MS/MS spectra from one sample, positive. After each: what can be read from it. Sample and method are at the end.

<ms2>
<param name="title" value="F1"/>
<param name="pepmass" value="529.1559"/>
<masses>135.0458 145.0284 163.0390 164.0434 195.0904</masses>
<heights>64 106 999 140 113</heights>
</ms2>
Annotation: Ion formula probably C23H29O14+. RT = 2.7 min.
Peak formulas, by exact mass: 145.0284 = C9H5O2+

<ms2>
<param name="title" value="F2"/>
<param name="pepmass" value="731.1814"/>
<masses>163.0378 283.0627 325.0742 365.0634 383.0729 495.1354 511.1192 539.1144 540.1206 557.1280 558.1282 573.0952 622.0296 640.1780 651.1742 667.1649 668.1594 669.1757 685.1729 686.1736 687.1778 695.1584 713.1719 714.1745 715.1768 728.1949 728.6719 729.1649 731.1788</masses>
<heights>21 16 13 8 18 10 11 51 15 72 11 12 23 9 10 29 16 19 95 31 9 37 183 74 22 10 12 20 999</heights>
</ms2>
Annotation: Likely formula C32H36O18 ([M+Na]+, ion C32H36NaO18+). RT = 2.9 min.
Ranked candidates for C32H36O18 [M+Na]+: O=C(OC1CC(O)(C(=O)O)CC(O)C1O)C1C(C(=O)OC2CC(O)(C(=O)O)CC(O)C2O)C(c2ccc(O)c(O)c2)C1c1ccc(O)c(O)c1 (0.48); something else (0.52)
Peak formulas, by exact mass: 283.0627 = C16H11O5+; 325.0742 = C9H18NaO11+; 365.0634 = C18H14NaO7+; 557.1280 = C25H26NaO13+; 651.1742 = C31H32NaO14+; 667.1649 = C31H32NaO15+; 713.1719 = C32H34NaO17+; 731.1788 = C32H36NaO18+ (precursor)

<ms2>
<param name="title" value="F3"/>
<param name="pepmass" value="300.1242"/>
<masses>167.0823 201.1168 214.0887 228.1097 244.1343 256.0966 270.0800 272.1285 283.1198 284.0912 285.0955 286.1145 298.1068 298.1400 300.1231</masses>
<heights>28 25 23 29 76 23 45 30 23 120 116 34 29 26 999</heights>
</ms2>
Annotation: Ion formula C17H18NO4+; adduct and structure open. A better scan would help confirm this. RT = 3.0 min

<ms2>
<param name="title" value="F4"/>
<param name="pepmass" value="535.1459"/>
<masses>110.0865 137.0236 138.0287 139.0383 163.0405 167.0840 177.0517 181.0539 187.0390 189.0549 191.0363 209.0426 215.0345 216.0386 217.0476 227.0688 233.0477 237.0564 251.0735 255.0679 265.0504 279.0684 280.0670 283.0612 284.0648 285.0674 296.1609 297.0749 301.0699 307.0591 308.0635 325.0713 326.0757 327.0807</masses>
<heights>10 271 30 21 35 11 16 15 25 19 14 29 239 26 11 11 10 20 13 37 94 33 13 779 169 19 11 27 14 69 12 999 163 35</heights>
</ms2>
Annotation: Ion formula probably C25H27O13+. RT = 3.0 min.
Peak formulas, by exact mass: 137.0236 = C7H5O3+; 215.0345 = C12H7O4+; 265.0504 = C16H9O4+; 283.0612 = C16H11O5+; 325.0713 = C18H13O6+

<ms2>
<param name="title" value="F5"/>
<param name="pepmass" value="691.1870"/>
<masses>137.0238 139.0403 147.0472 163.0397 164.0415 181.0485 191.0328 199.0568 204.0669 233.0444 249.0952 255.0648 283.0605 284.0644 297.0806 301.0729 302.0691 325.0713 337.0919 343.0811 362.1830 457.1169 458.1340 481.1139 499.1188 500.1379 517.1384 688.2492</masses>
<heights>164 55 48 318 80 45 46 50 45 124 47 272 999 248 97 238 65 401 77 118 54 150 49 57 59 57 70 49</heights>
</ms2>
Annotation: Ion formula probably C32H35O17+. RT = 3.3 min.
Peak formulas, by exact mass: 137.0238 = C7H5O3+; 139.0403 = C7H7O3+; 233.0444 = C12H9O5+; 283.0605 = C16H11O5+; 301.0729 = C16H13O6+; 325.0713 = C18H13O6+; 337.0919 = C16H17O8+; 343.0811 = C18H15O7+; 457.1169 = C23H21O10+; 481.1139 = C25H21O10+; 517.1384 = C25H25O12+

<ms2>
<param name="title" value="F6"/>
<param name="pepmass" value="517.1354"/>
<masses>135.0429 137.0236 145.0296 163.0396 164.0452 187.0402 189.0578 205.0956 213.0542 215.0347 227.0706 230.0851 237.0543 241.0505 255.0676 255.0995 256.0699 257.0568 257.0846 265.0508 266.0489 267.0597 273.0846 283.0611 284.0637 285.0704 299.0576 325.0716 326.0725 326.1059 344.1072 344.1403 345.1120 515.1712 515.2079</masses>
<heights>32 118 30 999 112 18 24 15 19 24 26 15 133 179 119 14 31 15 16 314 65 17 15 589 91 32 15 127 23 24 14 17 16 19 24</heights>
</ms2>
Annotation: [M+H]+ of C25H24O12; a weak lead is Isochlorogenic acid A, O=C(C=Cc1ccc(O)c(O)c1)OC1CC(O)(C(=O)O)CC(OC(=O)C=Cc2ccc(O)c(O)c2)C1O or something close to it. RT = 3.6 min.
Ranked candidates for C25H24O12 [M+H]+: O=C(C=Cc1ccc2c(c1)OC(=O)CC(c1ccc(O)c(O)c1)O2)OC1CC(O)(C(=O)O)CC(O)C1O (in silico) (0.08); Cynarin, O=C(C=Cc1ccc(O)c(O)c1)OC1CC(OC(=O)C=Cc2ccc(O)c(O)c2)(C(=O)O)CC(O)C1O (0.07); 3,4-di-O-caffeoylquinic acid, O=C(C=Cc1ccc(O)c(O)c1)OC1CC(O)(C(=O)O)CC(O)C1OC(=O)C=Cc1ccc(O)c(O)c1 (0.06); Isochlorogenic acid A, O=C(C=Cc1ccc(O)c(O)c1)OC1CC(O)(C(=O)O)CC(OC(=O)C=Cc2ccc(O)c(O)c2)C1O (0.05); something else (0.74)
Peak formulas, by exact mass: 137.0236 = C7H5O3+; 241.0505 = C14H9O4+; 255.0676 = C15H11O4+; 265.0508 = C16H9O4+; 283.0611 = C16H11O5+; 325.0716 = C18H13O6+

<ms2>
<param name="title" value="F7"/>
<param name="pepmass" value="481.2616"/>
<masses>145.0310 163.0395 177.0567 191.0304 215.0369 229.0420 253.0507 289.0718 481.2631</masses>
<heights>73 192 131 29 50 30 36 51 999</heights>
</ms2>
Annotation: Ion formula probably C20H42NaO11+. Another ion of the same compound would help confirm this. RT = 3.6 min

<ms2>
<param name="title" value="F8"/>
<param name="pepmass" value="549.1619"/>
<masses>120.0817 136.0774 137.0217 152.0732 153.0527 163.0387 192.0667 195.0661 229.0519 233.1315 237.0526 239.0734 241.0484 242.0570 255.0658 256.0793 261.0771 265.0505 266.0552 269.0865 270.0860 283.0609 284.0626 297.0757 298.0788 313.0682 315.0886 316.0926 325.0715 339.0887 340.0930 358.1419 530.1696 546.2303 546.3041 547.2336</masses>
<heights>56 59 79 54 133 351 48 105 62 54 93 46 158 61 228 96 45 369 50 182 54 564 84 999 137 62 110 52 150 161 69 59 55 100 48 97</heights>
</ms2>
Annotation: Ion formula probably C26H29O13+. RT = 3.6 min.
Peak formulas, by exact mass: 195.0661 = C10H11O4+; 255.0658 = C15H11O4+; 261.0771 = C14H13O5+; 265.0505 = C16H9O4+; 269.0865 = C9H17O9+; 283.0609 = C16H11O5+; 297.0757 = C17H13O5+; 315.0886 = C17H15O6+; 325.0715 = C18H13O6+; 339.0887 = C19H15O6+

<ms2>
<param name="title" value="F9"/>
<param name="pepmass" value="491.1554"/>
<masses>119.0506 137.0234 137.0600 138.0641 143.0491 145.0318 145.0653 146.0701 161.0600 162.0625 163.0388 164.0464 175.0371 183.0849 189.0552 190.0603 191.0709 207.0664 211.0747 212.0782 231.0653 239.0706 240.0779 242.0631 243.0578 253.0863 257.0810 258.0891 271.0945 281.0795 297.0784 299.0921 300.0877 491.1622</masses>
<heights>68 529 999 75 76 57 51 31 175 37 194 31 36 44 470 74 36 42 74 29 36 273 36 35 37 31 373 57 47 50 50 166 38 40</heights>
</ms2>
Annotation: Ion formula probably C24H27O11+. A better scan would help confirm this. RT = 3.7 min.
Peak formulas, by exact mass: 119.0506 = C8H7O+; 137.0234 = C7H5O3+; 137.0600 = C8H9O2+; 143.0491 = C10H7O+; 145.0653 = C10H9O+; 161.0600 = C10H9O2+; 189.0552 = C11H9O3+; 207.0664 = C11H11O4+; 239.0706 = C15H11O3+; 257.0810 = C15H13O4+; 297.0784 = C17H13O5+; 299.0921 = C17H15O5+; 491.1622 = C24H27O11+ (precursor)

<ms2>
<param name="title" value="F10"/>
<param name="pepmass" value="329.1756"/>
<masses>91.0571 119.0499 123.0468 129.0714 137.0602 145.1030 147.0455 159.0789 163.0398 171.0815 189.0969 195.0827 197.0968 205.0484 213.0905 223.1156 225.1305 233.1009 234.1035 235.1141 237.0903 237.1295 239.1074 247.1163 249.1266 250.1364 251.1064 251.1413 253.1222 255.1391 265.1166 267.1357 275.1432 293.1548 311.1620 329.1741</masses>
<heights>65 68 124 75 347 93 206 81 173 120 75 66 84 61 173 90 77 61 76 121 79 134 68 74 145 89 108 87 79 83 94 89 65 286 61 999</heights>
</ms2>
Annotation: Ion formula probably C20H25O4+. This spectrum alone may not be enough to confirm it. RT = 3.9 min

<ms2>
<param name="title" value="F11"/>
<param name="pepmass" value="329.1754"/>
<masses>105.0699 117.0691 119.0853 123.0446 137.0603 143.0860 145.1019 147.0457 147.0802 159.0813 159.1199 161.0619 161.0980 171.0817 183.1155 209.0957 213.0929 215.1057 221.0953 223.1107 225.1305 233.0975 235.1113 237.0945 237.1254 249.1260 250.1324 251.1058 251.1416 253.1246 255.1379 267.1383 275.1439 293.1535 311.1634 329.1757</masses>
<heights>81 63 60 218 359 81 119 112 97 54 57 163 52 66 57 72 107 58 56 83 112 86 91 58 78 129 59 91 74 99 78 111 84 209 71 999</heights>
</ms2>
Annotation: Likely formula C20H24O4 ([M+H]+, ion C20H25O4+). RT = 4.8 min.
Peak formulas, by exact mass: 105.0699 = C8H9+; 119.0853 = C9H11+; 123.0446 = C7H7O2+; 137.0603 = C8H9O2+; 143.0860 = C11H11+; 145.1019 = C11H13+; 147.0457 = C9H7O2+; 147.0802 = C10H11O+; 159.0813 = C11H11O+; 171.0817 = C12H11O+; 213.0929 = C14H13O2+; 233.0975 = C17H13O+; 253.1246 = C17H17O2+; 255.1379 = C17H19O2+; 267.1383 = C18H19O2+; 275.1439 = C20H19O+; 293.1535 = C20H21O2+; 329.1757 = C20H25O4+ (precursor)

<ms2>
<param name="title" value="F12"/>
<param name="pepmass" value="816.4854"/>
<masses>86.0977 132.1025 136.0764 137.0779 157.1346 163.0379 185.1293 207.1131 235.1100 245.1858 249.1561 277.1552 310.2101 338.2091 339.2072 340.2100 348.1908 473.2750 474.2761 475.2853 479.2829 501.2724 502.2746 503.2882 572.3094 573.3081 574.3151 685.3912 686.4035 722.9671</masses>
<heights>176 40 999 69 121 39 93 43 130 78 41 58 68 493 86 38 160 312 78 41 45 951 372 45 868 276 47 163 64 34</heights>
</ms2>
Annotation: Likely formula C41H65N7O10 ([M+H]+, ion C41H66N7O10+). RT = 5.5 min.
Peak formulas, by exact mass: 86.0977 = C5H12N+; 132.1025 = C6H14NO2+; 136.0764 = C8H10NO+; 157.1346 = C8H17N2O+; 185.1293 = C9H17N2O2+; 207.1131 = C11H15N2O2+; 235.1100 = C12H15N2O3+; 249.1561 = C9H21N4O4+; 277.1552 = C15H21N2O3+; 310.2101 = C11H28N5O5+; 339.2072 = C21H27N2O2+

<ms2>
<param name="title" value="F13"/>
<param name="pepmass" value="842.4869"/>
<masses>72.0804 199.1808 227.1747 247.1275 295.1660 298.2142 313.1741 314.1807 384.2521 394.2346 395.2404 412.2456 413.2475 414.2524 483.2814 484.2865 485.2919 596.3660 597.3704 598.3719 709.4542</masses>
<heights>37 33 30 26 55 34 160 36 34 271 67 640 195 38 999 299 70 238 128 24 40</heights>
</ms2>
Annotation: Ion formula probably C39H68N7O13+. RT = 5.8 min.
Peak formulas, by exact mass: 295.1660 = C15H23N2O4+; 313.1741 = C10H25N4O7+; 597.3704 = C26H53N4O11+

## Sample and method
Source given for the study: food metagenome
Mass spectrometer: maXis
Method: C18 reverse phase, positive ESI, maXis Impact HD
Material: beverage
Extract: ethanol-water
Dataset: GFOP - Food - Plate1-26;28
